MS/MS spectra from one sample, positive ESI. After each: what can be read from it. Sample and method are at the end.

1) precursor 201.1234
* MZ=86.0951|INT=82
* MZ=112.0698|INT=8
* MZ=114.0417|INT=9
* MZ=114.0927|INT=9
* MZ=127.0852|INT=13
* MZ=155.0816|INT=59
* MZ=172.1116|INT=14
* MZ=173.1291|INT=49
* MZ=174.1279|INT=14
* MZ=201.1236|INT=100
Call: Ion C9H17N2O3+, likely [M+H]+ of C9H16N2O3; structure open. tR 1.0 min.

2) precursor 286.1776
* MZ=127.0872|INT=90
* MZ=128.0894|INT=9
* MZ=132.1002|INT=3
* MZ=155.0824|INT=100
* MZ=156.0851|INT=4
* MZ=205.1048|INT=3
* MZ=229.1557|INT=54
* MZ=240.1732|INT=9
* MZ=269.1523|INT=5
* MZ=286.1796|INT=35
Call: Ion C13H24N3O4+, likely [M+H]+ of C13H23N3O4; structure open. A better scan would help confirm this. tR 0.9 min.
Structure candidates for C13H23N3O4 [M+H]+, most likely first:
Gly-Pro-Ile, CCC(C)C(NC(=O)C1CCCN1C(=O)CN)C(=O)O 0.06
Gly-Pro-Leu, CC(C)CC(NC(=O)C1CCCN1C(=O)CN)C(=O)O 0.06
other 0.88
Annotated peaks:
127.0872 = C6H11N2O+
155.0824 = C7H11N2O2+
229.1557 = C11H21N2O3+
240.1732 = C12H22N3O2+
269.1523 = C13H21N2O4+
286.1796 = C13H24N3O4+ (precursor)

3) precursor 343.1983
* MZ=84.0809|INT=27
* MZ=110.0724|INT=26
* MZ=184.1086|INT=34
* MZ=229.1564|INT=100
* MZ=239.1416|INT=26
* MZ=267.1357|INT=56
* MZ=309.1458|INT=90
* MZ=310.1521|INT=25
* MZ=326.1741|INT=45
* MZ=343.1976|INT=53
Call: Tentative composition C15H27N4O5+. tR 0.9 min.
Annotated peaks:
84.0809 = C5H10N+
110.0724 = C5H8N3+
184.1086 = C8H14N3O2+
229.1564 = C11H21N2O3+
239.1416 = C12H19N2O3+
267.1357 = C13H19N2O4+
310.1521 = C15H22N2O5+•
326.1741 = C15H24N3O5+
343.1976 = C15H27N4O5+ (precursor)

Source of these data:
Study organism: Homo sapiens
Acquired on: maXis
Medium: brain heart infusion broth
Setting: aerobic
Method: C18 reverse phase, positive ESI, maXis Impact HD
Strain: Lactobacillus crispatus EX849587VC01
Material: culture supernatant
Extract: SPE, 100% methanol elution
Title: HMP cultures full set
